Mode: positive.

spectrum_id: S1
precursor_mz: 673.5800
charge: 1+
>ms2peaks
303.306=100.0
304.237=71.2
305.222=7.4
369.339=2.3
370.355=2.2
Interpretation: Tentatively the lipid CE 18:2 (C45H76O2, [M+Na]+). The selected precursor is its M+2 isotope peak. (p = 0.67). Eluted at 28.3 min.

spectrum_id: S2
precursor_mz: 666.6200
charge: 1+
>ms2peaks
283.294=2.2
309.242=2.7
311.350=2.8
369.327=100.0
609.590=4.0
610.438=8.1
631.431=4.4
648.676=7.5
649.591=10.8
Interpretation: The ion is C45H80NO2+. A better scan would help confirm this. Much of the strong signal is not assigned to this ion. Eluted at 28.4 min.

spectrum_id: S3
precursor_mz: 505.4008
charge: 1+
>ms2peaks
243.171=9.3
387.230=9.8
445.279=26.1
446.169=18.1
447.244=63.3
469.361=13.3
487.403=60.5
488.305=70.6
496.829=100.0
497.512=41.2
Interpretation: Tentative composition C30H53N2O4+. A better scan would help confirm this. Much of the strong signal is not assigned to this ion. Eluted at 28.5 min.

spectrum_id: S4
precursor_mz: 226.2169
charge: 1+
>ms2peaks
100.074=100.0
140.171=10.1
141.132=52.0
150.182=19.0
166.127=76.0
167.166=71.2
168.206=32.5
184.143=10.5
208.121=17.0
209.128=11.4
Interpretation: Tentative composition C14H28NO+. A better scan would help confirm this. Eluted at 28.5 min.

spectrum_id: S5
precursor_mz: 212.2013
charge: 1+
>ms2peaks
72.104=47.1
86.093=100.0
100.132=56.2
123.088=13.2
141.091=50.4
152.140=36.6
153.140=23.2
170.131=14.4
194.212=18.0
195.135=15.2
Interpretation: Tentative composition C13H26NO+. A better scan would help confirm this. Much of the strong signal is not assigned to this ion. Eluted at 28.6 min.

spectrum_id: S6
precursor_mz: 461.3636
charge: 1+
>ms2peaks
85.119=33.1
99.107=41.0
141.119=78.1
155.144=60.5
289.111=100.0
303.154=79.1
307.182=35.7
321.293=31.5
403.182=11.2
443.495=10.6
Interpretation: Tentative composition C29H49O4+. This ion alone may not settle the call. Much of the strong signal is not assigned to this ion. Eluted at 28.6 min.

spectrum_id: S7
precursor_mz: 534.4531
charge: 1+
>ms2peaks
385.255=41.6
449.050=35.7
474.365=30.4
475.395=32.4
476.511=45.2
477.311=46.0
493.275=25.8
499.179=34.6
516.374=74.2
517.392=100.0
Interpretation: Tentative composition C33H60NO4+. A better scan would help confirm this. Much of the strong signal is not assigned to this ion. Eluted at 28.8 min.

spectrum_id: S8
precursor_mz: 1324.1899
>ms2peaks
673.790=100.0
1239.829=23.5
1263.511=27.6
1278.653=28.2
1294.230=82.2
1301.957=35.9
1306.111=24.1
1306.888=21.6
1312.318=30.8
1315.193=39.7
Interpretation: The ion is C90H156NaO4+. This ion alone may not settle the call. Eluted at 28.9 min.

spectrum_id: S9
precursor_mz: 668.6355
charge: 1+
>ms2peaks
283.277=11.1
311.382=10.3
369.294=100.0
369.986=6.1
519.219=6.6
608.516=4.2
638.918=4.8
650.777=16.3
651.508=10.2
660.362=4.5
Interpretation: The ion is C45H82NO2+. A better scan would help confirm this. Much of the strong signal is not assigned to this ion. Eluted at 29.0 min.

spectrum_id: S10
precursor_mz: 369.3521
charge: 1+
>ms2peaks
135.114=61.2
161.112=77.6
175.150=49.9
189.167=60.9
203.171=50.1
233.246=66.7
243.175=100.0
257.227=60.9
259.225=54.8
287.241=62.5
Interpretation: Tentative composition C27H45+. A better scan would help confirm this. Much of the strong signal is not assigned to this ion. Eluted at 29.1 min.

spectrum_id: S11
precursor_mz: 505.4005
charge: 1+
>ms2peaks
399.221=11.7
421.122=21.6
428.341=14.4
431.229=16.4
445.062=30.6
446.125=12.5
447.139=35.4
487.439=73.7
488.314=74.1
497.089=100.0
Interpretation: Tentative composition C30H53N2O4+. A better scan would help confirm this. Eluted at 29.1 min.

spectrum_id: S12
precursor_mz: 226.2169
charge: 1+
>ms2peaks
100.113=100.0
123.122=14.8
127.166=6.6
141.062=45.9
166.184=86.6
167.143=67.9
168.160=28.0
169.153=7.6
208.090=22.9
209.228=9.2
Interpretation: Tentative composition C14H28NO+. Eluted at 29.2 min.

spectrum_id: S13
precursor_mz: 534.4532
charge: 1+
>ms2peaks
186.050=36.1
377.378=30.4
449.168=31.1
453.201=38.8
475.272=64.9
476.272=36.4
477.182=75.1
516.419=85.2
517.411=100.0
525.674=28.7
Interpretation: Tentative composition C33H60NO4+. Eluted at 29.3 min.

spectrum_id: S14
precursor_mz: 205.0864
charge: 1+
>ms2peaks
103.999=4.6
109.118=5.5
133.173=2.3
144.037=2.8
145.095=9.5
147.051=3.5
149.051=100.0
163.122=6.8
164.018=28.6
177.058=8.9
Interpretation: Tentative composition C12H13O3+. A better scan would help confirm this. Much of the strong signal is not assigned to this ion. Eluted at 29.4 min.

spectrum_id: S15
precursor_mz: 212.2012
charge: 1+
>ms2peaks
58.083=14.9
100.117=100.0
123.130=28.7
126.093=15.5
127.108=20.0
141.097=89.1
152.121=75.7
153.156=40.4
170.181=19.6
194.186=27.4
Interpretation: Tentative composition C13H26NO+. Eluted at 29.5 min.

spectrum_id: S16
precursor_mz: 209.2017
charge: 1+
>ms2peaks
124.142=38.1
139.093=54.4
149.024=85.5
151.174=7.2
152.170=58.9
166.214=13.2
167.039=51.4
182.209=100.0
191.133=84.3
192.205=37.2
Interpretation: Tentative composition C13H25N2+. A better scan would help confirm this. Eluted at 29.6 min.

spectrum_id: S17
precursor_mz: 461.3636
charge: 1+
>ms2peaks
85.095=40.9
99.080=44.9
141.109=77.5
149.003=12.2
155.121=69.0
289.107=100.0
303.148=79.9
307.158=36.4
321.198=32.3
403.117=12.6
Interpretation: Tentative composition C29H49O4+. This ion alone may not settle the call. Much of the strong signal is not assigned to this ion. Eluted at 29.7 min.

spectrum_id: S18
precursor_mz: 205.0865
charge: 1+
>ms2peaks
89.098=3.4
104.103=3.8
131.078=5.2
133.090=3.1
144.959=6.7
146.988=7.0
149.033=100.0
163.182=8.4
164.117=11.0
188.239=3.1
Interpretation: Tentative composition C12H13O3+. A better scan would help confirm this. Much of the strong signal is not assigned to this ion. Eluted at 29.8 min.

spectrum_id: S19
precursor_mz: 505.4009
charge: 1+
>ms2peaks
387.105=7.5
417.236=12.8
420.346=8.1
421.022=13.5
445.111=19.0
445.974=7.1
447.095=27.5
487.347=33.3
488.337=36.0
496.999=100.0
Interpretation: Tentative composition C30H53N2O4+. A better scan would help confirm this. Much of the strong signal is not assigned to this ion. Eluted at 30.0 min.

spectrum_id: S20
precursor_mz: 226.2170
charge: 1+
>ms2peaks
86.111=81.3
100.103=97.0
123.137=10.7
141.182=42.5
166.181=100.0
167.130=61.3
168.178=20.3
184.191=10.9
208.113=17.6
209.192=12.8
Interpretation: Tentative composition C14H28NO+. A better scan would help confirm this. Much of the strong signal is not assigned to this ion. Eluted at 30.0 min.

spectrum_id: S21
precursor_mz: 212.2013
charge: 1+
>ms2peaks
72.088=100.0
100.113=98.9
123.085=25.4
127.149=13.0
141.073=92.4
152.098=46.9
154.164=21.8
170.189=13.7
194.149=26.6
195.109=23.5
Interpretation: Tentative composition C13H26NO+. Much of the strong signal is not assigned to this ion. Eluted at 30.2 min.

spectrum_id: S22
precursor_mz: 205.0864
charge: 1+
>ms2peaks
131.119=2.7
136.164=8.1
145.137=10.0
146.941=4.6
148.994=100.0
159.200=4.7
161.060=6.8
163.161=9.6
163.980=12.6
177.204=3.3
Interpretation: Tentative composition C12H13O3+. A better scan would help confirm this. Much of the strong signal is not assigned to this ion. Eluted at 30.4 min.

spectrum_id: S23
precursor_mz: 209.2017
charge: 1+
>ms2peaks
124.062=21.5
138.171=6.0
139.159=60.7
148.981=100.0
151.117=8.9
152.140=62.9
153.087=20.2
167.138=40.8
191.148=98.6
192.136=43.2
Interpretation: Likely siloxane background ion. A better scan would help confirm this. (p = 0.80). Eluted at 30.4 min.

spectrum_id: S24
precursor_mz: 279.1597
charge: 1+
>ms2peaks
149.024=100.0 "C8H5O3+"
Interpretation: Ion C16H23O4+, likely [M+H]+ of C16H22O4; structure open. Likely class: Benzene and substituted derivatives. (p = 0.78). Eluted at 30.7 min.
Possible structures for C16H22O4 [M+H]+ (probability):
  Dibutyl phthalate, CCCCOC(=O)c1ccccc1C(=O)OCCCC (0.30)
  Diisobutyl phthalate, CC(C)COC(=O)c1ccccc1C(=O)OCC(C)C (0.07)
  Octyl hydrogen phthalate, CCCCCCCCOC(=O)c1ccccc1C(=O)O (0.07)
  none of these (0.56)

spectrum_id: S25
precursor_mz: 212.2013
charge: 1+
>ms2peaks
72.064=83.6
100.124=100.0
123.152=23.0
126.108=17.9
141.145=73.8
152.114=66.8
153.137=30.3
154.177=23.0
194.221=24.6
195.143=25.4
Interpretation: Tentative composition C13H26NO+. Much of the strong signal is not assigned to this ion. Eluted at 30.8 min.

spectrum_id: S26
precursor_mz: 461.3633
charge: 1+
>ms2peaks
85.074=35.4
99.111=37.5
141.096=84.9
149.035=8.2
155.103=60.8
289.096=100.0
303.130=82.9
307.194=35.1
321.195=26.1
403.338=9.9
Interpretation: Tentative composition C29H49O4+. This ion alone may not settle the call. Much of the strong signal is not assigned to this ion. Eluted at 30.8 min.

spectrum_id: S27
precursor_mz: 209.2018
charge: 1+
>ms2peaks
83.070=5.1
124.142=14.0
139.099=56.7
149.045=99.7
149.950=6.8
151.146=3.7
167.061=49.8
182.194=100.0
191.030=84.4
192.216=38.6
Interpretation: Likely siloxane background ion. A better scan would help confirm this. (p = 0.93). Eluted at 31.0 min.

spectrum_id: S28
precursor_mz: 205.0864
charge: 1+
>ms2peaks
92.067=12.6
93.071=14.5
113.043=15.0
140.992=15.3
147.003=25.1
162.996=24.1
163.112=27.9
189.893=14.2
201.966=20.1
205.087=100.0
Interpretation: The ion is C12H13O3+. A better scan would help confirm this. Eluted at 31.1 min.

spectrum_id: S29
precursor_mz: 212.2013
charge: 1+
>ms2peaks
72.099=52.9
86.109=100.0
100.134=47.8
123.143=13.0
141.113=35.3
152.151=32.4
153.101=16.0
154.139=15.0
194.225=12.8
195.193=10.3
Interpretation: Tentative composition C13H26NO+. Much of the strong signal is not assigned to this ion. Eluted at 31.2 min.

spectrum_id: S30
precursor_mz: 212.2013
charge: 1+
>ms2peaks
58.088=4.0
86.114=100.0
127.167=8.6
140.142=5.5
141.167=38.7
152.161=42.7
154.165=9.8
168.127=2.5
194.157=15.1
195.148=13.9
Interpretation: Tentative composition C13H26NO+. Much of the strong signal is not assigned to this ion. Eluted at 31.6 min.

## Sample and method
Source: Homo sapiens
Instrument: LTQ Velos ETD
This injection: method: LC-MS/MS lipidomics, positive mode; material: cerebrospinal fluid; clinical group: reference population, no known metabolic disease
Title: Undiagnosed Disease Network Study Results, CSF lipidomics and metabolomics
